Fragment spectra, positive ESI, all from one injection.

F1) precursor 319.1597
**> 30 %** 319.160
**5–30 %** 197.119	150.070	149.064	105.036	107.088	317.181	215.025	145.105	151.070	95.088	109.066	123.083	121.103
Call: No confident formula. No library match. It comes off at 306 s.

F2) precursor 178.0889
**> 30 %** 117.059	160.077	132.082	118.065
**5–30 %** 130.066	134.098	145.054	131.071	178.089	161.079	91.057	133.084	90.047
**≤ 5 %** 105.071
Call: Losses from the precursor: H2O to 160.077, CO2 to 134.098. No confident formula. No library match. It comes off at 118 s.

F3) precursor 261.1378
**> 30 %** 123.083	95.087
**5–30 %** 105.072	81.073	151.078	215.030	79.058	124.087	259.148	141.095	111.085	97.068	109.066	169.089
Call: Losses from the precursor: C6H12O6 to 81.073. By mass alone: 95.087 C7H11+. No confident formula. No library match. It comes off at 164 s.

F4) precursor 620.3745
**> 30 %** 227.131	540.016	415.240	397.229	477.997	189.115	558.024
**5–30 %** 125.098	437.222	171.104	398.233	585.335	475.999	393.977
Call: Losses from the precursor: H2O + NH3 to 585.335. No confident formula. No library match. It comes off at 351 s.

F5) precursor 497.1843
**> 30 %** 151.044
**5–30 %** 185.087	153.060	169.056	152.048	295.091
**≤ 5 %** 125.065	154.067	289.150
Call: Tentative composition C24H30N2NaO8+. Another ion of the same compound would help confirm this. It comes off at 227 s.

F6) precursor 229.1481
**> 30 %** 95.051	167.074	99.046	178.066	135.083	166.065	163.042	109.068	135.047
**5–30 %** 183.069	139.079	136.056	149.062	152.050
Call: By mass alone: 99.046 C5H7O2+, 95.051 C6H7O+. No confident formula. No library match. It comes off at 150 s.

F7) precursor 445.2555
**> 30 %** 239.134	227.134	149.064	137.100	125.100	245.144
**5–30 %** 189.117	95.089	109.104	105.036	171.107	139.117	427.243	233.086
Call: Losses from the precursor: H2O to 427.243. No confident formula. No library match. It comes off at 302 s.

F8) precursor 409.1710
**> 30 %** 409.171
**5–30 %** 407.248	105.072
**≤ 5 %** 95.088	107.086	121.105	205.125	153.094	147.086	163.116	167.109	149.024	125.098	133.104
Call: No confident formula. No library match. It comes off at 321 s.

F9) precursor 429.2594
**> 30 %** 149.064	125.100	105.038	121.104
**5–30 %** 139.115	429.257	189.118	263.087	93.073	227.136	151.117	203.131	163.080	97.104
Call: Tentative composition C24H38NaO5+. Another ion of the same compound would help confirm this. Much of the strong signal is not assigned to this ion. It comes off at 303 s.

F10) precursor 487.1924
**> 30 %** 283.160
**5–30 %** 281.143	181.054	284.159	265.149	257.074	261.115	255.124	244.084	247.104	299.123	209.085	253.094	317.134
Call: Ranked ion formulas (unconfirmed): C21H31N2O11+ (100% of fragment height). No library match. It comes off at 168 s.

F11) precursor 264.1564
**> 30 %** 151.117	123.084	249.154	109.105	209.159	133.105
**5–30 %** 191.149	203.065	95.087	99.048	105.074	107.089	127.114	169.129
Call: By mass alone: 127.114 C8H15O+, 95.087 C7H11+. No confident formula. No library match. It comes off at 202 s.

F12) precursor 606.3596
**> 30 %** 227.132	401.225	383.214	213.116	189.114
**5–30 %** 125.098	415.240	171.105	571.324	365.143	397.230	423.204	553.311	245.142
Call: Losses from the precursor: H2O + NH3 to 571.324. No confident formula. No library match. It comes off at 340 s.

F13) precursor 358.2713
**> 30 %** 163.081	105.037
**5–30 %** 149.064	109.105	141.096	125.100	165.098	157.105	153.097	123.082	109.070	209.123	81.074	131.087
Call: By mass alone: 123.082 C8H11O+. No confident formula. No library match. It comes off at 262 s.

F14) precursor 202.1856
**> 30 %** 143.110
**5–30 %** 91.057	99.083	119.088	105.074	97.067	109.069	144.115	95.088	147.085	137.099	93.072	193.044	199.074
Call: Losses from the precursor: C3H9N to 143.110. No confident formula. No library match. It comes off at 184 s.

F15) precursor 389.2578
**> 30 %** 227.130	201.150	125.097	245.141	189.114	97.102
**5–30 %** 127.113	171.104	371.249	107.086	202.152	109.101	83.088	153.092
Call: Tentative composition C20H37O7+. It comes off at 371 s.
Fragment ions: 97.102: C7H13+ | 107.086: C8H11+ | 109.101: C8H13+ | 125.097: C8H13O+ | 127.113: C8H15O+ | 153.092: C9H13O2+ | 171.104: C9H15O3+ | 189.114: C9H17O4+ | 201.150: C11H21O3+ | 227.130: C12H19O4+ | 245.141: C12H21O5+

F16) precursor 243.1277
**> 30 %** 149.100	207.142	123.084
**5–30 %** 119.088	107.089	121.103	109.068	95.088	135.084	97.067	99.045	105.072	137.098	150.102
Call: By mass alone: 137.098 C9H13O+, 121.103 C9H13+. No confident formula. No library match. It comes off at 166 s.

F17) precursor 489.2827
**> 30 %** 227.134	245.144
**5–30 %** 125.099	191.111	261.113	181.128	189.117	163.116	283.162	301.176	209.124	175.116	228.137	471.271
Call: The ion at 245.144 would be the monomer if this is a proton-bound dimer. Losses from the precursor: H2O to 471.271. No confident formula. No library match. It comes off at 295 s.

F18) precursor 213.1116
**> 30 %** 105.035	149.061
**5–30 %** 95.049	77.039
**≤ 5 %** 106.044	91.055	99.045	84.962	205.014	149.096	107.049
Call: Ranked ion formulas (unconfirmed): C11H17O4+ (84% of fragment height). If right, neutral C11H16O4, [M+H]+. If C11H17O4+: main product ions: 149.061 C9H9O2+, 105.035 C7H5O+, 95.049 C6H7O+, 91.055 C7H7+, 77.039 C6H5+. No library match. It comes off at 65 s.

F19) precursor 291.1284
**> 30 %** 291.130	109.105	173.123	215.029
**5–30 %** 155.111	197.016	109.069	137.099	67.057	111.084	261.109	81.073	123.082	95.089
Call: By mass alone: 123.082 C8H11O+. No confident formula. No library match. It comes off at 191 s.

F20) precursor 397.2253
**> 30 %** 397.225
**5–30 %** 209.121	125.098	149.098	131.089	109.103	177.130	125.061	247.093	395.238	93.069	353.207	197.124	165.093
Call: By mass alone: 125.098 C8H13O+, 109.103 C8H13+. No confident formula. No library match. It comes off at 355 s.

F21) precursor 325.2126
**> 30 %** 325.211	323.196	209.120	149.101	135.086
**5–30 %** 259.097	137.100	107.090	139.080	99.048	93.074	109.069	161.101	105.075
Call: No confident formula. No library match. It comes off at 241 s.

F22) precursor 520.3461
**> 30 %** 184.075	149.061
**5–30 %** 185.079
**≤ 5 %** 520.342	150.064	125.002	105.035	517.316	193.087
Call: C26H51NO7P+; most likely C26H50NO7P as [M+H]+. No structure assigned. Likely class: Glycerophospholipids. It comes off at 374 s.
Fragment ions: 105.035: C7H5O+ | 125.002: C2H6O4P+ | 149.061: C9H9O2+ | 520.342: C26H51NO7P+ (precursor)

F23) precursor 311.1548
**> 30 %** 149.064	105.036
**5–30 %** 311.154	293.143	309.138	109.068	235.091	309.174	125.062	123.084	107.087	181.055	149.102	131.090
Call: Losses from the precursor: H2O to 293.143. By mass alone: 107.087 C8H11+. Ranked ion formulas (unconfirmed): C14H23N4O2S+ (78% of fragment height). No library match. It comes off at 182 s.

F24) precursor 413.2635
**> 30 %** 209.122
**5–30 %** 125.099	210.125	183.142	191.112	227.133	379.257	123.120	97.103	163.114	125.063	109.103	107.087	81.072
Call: Tentative composition C24H38NaO4+. Another ion of the same compound would help confirm this. Much of the strong signal is not assigned to this ion. It comes off at 315 s.

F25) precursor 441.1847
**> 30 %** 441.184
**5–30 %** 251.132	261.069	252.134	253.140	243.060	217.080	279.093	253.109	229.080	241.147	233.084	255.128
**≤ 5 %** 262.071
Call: Ranked ion formulas (unconfirmed): C24H29N2O4S+ (100% of fragment height). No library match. It comes off at 156 s.

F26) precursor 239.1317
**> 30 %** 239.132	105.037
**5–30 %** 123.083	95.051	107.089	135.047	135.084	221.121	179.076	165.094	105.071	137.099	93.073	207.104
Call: Losses from the precursor: H2O to 221.121, CH4O to 207.104, C5H8O4 to 107.089, C6H10O4 to 93.073. By mass alone: 95.051 C6H7O+. No confident formula. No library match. It comes off at 175 s.

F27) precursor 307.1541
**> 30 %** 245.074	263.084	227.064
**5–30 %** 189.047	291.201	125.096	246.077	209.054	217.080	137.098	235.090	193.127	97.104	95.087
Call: By mass alone: 95.087 C7H11+. No confident formula. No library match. It comes off at 344 s.

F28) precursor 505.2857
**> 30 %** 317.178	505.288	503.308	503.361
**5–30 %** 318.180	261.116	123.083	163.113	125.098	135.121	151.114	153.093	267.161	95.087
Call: By mass alone: 125.098 C8H13O+, 95.087 C7H11+. No confident formula. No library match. It comes off at 347 s.

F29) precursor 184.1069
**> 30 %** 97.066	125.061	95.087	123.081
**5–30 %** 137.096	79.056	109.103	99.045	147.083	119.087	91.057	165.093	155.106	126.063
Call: Tentative composition C10H15O3+. What was isolated is the M+1 isotope of that ion. It comes off at 93 s.

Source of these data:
Sample origin: Homo sapiens
Acquired on: maXis
Preparation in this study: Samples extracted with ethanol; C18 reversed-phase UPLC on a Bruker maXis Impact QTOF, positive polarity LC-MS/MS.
Clinical group: healthy late preterm infant
Material: oral cavity swab
Method: C18 RP-UPLC maXis Impact positive mode
Tags: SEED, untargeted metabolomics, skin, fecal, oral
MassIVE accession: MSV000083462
